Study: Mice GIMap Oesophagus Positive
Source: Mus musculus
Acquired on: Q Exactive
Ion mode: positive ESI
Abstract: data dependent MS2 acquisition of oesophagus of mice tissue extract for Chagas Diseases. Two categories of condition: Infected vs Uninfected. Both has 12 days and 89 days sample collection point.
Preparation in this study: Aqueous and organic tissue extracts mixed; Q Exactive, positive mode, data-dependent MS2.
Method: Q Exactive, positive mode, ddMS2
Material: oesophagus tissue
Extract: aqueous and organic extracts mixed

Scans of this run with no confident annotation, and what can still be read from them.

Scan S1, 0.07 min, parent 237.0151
{"data": [[237.0153, 100, "precursor"], [177.0117, 77, "C8H5N2OS+"], [152.0165, 69, "C7H6NOS+"], [61.0109, 55, "C2H5S+"], [86.0059, 30, "C3H4NS+"], [69.0700, 16], [81.0699, 16], [193.9728, 15], [67.0544, 13], [219.2108, 13], [95.0856, 13], [121.1012, 12], [55.0546, 12], [83.0855, 11], [191.0275, 11, "C9H7N2OS+"], [93.0699, 11], [135.1169, 10], [79.0543, 9, "C6H7+"], [109.1011, 7], [57.0702, 7], [107.0856, 7], [164.0166, 7, "C8H6NOS+"], [97.1012, 6], [149.1325, 6], [123.1170, 5], [196.0065, 4], [97.0647, 4], [91.0544, 3, "C7H7+"], [163.1483, 3], [71.0855, 3], [137.1326, 3], [111.0806, 3], [105.0697, 2]]}
Call: [M+H]+ of C10H8N2OS2; best candidate, uncertain: 2-(4,5-dihydro-1,3-thiazol-2-yl)-1,3-benzothiazol-6-ol, Oc1ccc2nc(C3=NCCS3)sc2c1. Likely class: Benzothiazoles. Confidence 0.51.
Possible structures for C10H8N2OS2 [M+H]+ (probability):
2-(4,5-dihydro-1,3-thiazol-2-yl)-1,3-benzothiazol-6-ol, Oc1ccc2nc(C3=NCCS3)sc2c1 (51%)
2-(4,5-dihydro-1,3-thiazol-2-yl)-1,2-benzothiazol-3-one, O=c1c2ccccc2sn1C1=NCCS1 (4%)
2-(4,5-dihydro-1,3-thiazol-2-yl)-1,3-benzothiazol-4-ol, Oc1cccc2sc(C3=NCCS3)nc12 (4%)
not listed (41%)

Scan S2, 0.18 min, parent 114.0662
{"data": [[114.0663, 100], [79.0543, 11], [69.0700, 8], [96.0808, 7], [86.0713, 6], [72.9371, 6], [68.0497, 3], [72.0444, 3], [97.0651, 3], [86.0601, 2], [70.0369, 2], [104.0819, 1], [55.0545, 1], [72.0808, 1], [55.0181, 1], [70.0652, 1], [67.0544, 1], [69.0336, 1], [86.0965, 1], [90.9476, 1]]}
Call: The ion is C4H8N3O+.

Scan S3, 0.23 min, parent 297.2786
{"data": [[69.0700, 100, "C5H9+"], [81.0699, 77, "C6H9+"], [55.0546, 76, "C4H7+"], [95.0855, 68, "C7H11+"], [67.0544, 57, "C5H7+"], [57.0702, 56, "C4H9+"], [83.0855, 53, "C6H11+"], [93.0699, 52, "C7H9+"], [79.0543, 41, "C6H7+"], [107.0855, 38, "C8H11+"], [121.1011, 38, "C9H13+"], [97.1013, 37, "C7H13+"], [247.2418, 31, "C18H31+"], [71.0856, 31, "C5H11+"], [97.0649, 28, "C6H9O+"], [135.1169, 28, "C10H15+"], [109.1013, 24, "C8H13+"], [279.2322, 23], [265.2520, 22, "C18H33O+"], [149.1326, 12, "C11H17+"], [85.1012, 11, "C6H13+"], [123.1168, 11, "C9H15+"], [111.1168, 11, "C8H15+"], [111.0804, 11, "C7H11O+"], [83.0491, 10, "C5H7O+"], [297.2789, 9, "precursor"], [91.0542, 8, "C7H7+"], [125.0962, 8, "C8H13O+"], [163.1481, 8, "C12H19+"], [57.0337, 8, "C3H5O+"], [105.0702, 4, "C8H9+"], [119.0852, 4, "C9H11+"], [55.0182, 4], [85.0649, 4], [135.0802, 4], [177.1640, 4]]}
Call: Tentatively the lipid FA 18:1 methyl ester (C19H36O2, [M+H]+). Confidence 0.64.

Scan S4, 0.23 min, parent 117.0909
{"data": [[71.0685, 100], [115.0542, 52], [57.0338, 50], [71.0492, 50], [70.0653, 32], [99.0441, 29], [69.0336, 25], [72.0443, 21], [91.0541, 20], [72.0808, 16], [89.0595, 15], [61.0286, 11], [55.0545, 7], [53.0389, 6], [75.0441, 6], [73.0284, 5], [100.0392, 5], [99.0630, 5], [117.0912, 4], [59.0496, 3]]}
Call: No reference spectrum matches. No confident formula. Mass differences fit C2H4 to 89.0595, C2H6O to 71.0492, C4H8 to 61.0286. Small ions: 89.0595 C4H9O2+, 75.0441 C3H7O2+, 73.0284 C3H5O2+, 72.0808 C4H10N+, 72.0443 C3H6NO+, 71.0492 C4H7O+, 70.0653 C4H8N+, 61.0286 C2H5O2+, 57.0338 C3H5O+, 55.0545 C4H7+. Commonly read as 70.0653 (proline immonium), though other structures fit.

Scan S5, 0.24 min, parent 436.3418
{"data": [[149.0235, 100, "C8H5O3+"], [167.0348, 15, "C8H7O4+"], [71.0856, 12, "C5H11+"], [329.3774, 6], [434.0919, 6], [70.1022, 5], [184.1718, 5]]}
Call: Likely formula C26H42O4 ([M+NH4]+, ion C26H46NO4+). Likely class: Benzene and substituted derivatives. Confidence 0.92.
Possible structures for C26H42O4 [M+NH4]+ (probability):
Dinonyl phthalate, CCCCCCCCCOC(=O)c1ccccc1C(=O)OCCCCCCCCC (11%)
Octyl decyl phthalate, CCCCCCCCCCOC(=O)c1ccccc1C(=O)OCCCCCCCC (5%)
1-O-heptyl 2-O-undecyl benzene-1,2-dicarboxylate, CCCCCCCCCCCOC(=O)c1ccccc1C(=O)OCCCCCCC (4%)
bis(2-ethylheptyl) benzene-1,2-dicarboxylate, CCCCCC(CC)COC(=O)c1ccccc1C(=O)OCC(CC)CCCCC (3%)
not listed (77%)

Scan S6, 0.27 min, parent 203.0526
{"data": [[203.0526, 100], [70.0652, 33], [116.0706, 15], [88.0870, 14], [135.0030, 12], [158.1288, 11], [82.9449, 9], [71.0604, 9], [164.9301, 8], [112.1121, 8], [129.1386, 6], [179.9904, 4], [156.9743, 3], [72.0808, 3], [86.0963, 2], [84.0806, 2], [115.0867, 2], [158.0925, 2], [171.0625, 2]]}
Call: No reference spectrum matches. No confident formula. Small ions: 71.0604 C3H7N2+.

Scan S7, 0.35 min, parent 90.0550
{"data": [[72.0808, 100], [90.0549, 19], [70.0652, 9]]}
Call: The ion is C3H8NO2+. Some main peaks are unassigned, so the spectrum may be mixed.

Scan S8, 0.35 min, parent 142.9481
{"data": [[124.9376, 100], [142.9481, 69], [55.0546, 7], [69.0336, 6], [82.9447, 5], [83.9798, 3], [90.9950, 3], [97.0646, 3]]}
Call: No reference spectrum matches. No confident formula. Mass differences fit H2O to 124.9376.

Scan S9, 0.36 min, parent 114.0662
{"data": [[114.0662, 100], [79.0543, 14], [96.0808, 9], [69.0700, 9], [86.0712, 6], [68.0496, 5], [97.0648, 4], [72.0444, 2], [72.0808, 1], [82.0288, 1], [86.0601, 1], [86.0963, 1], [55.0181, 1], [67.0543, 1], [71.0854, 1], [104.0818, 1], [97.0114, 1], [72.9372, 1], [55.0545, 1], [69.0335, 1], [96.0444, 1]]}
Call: The ion is C4H8N3O+.

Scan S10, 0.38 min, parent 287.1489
{"data": [[113.0597, 100, "C6H9O2+"], [69.0336, 11, "C4H5O+"], [164.9308, 5], [166.9343, 4], [232.9303, 3], [112.8956, 3]]}
Call: Likely formula C14H22O6 ([M+H]+, ion C14H23O6+). Confidence 0.86.
Possible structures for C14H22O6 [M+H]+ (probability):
C=C(C)C(=O)OCCOCCOCCOC(=O)C(=C)C (60%)
C=C(C)C(=O)OC(C)OCCOC(C)OC(=O)C(=C)C (7%)
not listed (33%)

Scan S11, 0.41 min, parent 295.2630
{"data": [[81.0699, 100, "C6H9+"], [69.0700, 96, "C5H9+"], [95.0856, 85, "C7H11+"], [55.0546, 74, "C4H7+"], [263.2370, 73, "C18H31O+"], [245.2264, 71, "C18H29+"], [67.0543, 63, "C5H7+"], [83.0855, 61, "C6H11+"], [109.1012, 57, "C8H13+"], [97.1013, 50, "C7H13+"], [93.0699, 43, "C7H9+"], [142.9484, 36], [164.9302, 35], [133.1013, 35, "C10H13+"], [119.0854, 32, "C9H11+"], [57.0702, 32, "C4H9+"], [91.0544, 30, "C7H7+"], [121.1010, 28, "C9H13+"], [105.0700, 27, "C8H9+"], [107.0855, 25, "C8H11+"], [161.1323, 22, "C12H17+"], [123.1169, 22, "C9H15+"], [79.0543, 22, "C6H7+"], [135.1168, 22, "C10H15+"], [147.1164, 21, "C11H15+"], [149.1327, 20, "C11H17+"], [277.2157, 20], [295.2631, 18, "precursor"], [111.1169, 18, "C8H15+"], [163.1480, 17, "C12H19+"], [71.0855, 14, "C5H11+"], [97.0647, 13, "C6H9O+"], [151.1121, 13, "C10H15O+"], [137.0960, 13, "C9H13O+"], [137.1325, 12, "C10H17+"], [125.0958, 11, "C8H13O+"]]}
Call: Tentatively the lipid FA 18:1;O methyl ester (C19H36O3, [M+H-H2O]+). Confidence 0.66.

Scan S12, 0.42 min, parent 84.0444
{"data": [[84.0444, 100, "precursor"], [56.0498, 24, "C3H6N+"], [67.0544, 1], [53.0026, 1]]}
Call: Likely formula C4H5NO ([M+H]+, ion C4H6NO+). Confidence 0.80.

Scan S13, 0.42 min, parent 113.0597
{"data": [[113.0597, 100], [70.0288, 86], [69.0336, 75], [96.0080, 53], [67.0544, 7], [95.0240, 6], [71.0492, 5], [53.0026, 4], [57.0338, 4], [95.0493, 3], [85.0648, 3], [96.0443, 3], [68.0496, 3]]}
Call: Likely formula C6H8O2 ([M+H]+, ion C6H9O2+).

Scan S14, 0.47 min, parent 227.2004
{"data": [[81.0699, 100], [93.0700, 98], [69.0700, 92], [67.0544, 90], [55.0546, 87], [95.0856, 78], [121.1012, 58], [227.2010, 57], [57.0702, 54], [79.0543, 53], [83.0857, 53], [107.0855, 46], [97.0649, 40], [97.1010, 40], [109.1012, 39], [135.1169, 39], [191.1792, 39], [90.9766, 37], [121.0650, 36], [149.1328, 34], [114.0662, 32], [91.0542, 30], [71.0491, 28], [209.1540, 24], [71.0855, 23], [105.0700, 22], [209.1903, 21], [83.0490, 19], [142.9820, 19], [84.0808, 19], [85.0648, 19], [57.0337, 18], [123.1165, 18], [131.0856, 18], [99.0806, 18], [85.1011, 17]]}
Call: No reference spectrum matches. No confident formula. Mass differences fit H2O to 209.1903, 2 H2O to 191.1792. Small ions: 123.1165 C9H15+, 109.1012 C8H13+, 99.0806 C6H11O+, 97.1010 C7H13+, 97.0649 C6H9O+, 95.0856 C7H11+, 85.1011 C6H13+, 85.0648 C5H9O+, 83.0857 C6H11+, 83.0490 C5H7O+, 81.0699 C6H9+, 71.0855 C5H11+, 71.0491 C4H7O+, 69.0700 C5H9+, 67.0544 C5H7+, 57.0702 C4H9+, 57.0337 C3H5O+, 55.0546 C4H7+.

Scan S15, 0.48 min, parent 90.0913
{"data": [[72.0808, 100, "C4H10N+"], [90.0913, 52, "precursor"], [56.9651, 23], [70.0652, 6], [79.0178, 4]]}
Call: Tentatively Dimethylethanolamine, CN(C)CCO or a related isomer (C4H11NO, [M+H]+). Likely class: Organonitrogen compounds. Confidence 0.51.
Possible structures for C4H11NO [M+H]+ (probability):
Dimethylethanolamine, CN(C)CCO (49%)
not listed (51%)

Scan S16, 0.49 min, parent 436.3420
{"data": [[149.0233, 100, "C8H5O3+"], [164.9301, 29], [186.9116, 19], [71.0856, 17, "C5H11+"], [80.9478, 12], [364.8298, 11], [57.0702, 6, "C4H9+"], [167.0344, 6, "C8H7O4+"], [82.9447, 5], [288.8622, 4]]}
Call: Likely formula C26H42O4 ([M+NH4]+, ion C26H46NO4+). Likely class: Benzene and substituted derivatives. A better scan would help confirm this. Confidence 0.92.
